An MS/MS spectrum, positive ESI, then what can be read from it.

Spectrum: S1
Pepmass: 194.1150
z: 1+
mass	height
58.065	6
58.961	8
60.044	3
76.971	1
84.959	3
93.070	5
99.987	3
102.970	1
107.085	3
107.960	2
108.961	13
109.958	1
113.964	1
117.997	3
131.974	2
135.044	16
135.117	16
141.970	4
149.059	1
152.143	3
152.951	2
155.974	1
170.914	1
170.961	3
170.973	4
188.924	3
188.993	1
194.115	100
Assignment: Composition C9H17NNaO2+; not identified further. This ion alone may not settle the call. RT 14.7 min.

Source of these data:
This injection: run type: blank; method: laboratory 16
Study: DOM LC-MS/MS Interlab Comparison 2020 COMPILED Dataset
